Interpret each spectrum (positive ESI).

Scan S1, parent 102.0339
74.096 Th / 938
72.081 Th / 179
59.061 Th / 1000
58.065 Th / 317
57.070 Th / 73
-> Unknown. tR 10.3 min.

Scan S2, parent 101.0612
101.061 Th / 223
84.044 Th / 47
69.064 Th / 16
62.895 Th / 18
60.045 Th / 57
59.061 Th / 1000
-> Unassigned. tR 10.3 min.

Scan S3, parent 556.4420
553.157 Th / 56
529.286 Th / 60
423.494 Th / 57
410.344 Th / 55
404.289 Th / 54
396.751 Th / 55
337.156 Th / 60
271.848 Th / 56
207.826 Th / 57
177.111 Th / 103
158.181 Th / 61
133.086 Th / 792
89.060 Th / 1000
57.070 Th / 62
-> Likely Octaethylene glycol monododecyl ether, CCCCCCCCCCCCOCCOCCOCCOCCOCCOCCOCCOCCO or a close isomer (C28H58O9, [M+NH4]+). Likely class: Organooxygen compounds. A better scan would help confirm this. tR 10.4 min.
Annotated peaks: 57.070: C4H9+; 89.060: C4H9O2+; 133.086: C6H13O3+; 177.111: C8H17O4+
Candidates for C28H58O9 [M+NH4]+, with the chance of each: Octaethylene glycol monododecyl ether, CCCCCCCCCCCCOCCOCCOCCOCCOCCOCCOCCOCCO (0.70); not listed (0.30)

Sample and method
Sample origin: Komagataella phaffii
Acquired on: Q Exactive HF
Study design: HILIC LC-MS/MS metabolomics of the yeast Komagataella phaffii, acquired in positive ion mode on a Q Exactive HF. The dataset holds a single run, so it supports no group comparison.
This injection: carbon isotope: 12C (unlabelled); method: HILIC BEH Amide, positive mode, ddMS2, Q Exactive HF
Dataset: Komagataella phaffii metabolites BEH Amide 10mM HCOONH4 15min
